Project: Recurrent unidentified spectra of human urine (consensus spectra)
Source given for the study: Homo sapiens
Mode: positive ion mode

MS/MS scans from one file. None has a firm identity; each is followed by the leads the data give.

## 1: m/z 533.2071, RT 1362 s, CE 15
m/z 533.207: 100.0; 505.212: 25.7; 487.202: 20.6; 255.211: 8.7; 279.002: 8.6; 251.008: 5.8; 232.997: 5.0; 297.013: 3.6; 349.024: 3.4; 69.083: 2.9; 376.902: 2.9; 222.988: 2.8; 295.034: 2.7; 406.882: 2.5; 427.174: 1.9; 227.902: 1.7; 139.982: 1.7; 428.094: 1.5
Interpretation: Mass differences fit CO to 505.212, CH2O2 to 487.202.

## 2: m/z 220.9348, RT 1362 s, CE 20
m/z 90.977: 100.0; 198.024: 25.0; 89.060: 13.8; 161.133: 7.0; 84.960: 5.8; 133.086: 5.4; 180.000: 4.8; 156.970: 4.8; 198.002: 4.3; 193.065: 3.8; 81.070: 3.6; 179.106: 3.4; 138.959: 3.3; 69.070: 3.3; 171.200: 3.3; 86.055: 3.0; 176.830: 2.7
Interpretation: Not annotated.

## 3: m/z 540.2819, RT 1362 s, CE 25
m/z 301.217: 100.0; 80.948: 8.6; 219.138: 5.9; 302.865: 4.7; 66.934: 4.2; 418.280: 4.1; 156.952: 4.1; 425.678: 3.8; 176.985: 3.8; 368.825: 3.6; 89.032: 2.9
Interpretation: C27H42NO10+; most likely C27H38O10 as [M+NH4]+. No structure assigned. Class: Prenol lipids. This scan alone may not settle the call.
Peak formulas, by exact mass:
  m/z 219.138 C14H19O2+
  m/z 301.217 C20H29O2+

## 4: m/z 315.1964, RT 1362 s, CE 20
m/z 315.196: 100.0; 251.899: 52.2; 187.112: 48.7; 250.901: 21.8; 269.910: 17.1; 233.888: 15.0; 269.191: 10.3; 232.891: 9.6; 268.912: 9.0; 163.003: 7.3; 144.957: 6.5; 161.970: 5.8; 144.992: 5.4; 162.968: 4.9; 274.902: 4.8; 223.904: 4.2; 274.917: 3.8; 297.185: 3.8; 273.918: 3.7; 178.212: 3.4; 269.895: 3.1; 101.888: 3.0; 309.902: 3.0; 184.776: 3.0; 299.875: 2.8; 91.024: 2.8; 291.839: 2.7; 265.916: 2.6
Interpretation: The ion is C20H27O3+.

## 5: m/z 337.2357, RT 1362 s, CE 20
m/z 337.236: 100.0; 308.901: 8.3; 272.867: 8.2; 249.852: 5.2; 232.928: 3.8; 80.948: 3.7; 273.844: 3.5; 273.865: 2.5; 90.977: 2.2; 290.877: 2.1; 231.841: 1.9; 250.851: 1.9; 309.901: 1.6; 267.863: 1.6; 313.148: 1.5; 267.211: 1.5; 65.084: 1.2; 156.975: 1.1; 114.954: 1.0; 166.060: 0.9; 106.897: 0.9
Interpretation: The ion is C18H34NaO4+. This scan alone may not settle the call.

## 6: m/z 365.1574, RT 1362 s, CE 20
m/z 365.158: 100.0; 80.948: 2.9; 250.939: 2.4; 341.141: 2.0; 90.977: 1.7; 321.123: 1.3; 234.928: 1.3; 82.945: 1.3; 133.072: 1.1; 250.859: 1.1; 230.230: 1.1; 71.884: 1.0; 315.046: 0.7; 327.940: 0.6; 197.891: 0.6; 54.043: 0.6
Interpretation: The ion is C14H30KO8+. This ion alone may not settle the call.

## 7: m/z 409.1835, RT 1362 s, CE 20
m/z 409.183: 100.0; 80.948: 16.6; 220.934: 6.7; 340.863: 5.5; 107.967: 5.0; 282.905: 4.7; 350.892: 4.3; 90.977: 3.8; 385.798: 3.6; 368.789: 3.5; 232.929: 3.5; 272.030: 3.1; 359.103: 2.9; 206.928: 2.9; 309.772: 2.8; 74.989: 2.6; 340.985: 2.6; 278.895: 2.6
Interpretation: The ion is C16H34KO9+. This ion alone may not settle the call.

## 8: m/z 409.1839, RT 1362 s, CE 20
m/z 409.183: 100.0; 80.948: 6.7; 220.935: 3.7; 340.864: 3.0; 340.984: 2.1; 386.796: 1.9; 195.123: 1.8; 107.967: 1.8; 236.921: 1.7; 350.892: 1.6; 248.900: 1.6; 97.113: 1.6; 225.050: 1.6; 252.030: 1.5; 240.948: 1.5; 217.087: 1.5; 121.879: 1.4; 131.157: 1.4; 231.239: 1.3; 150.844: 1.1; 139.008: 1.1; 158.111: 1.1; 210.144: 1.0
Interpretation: The ion is C16H34KO9+. This ion alone may not settle the call.
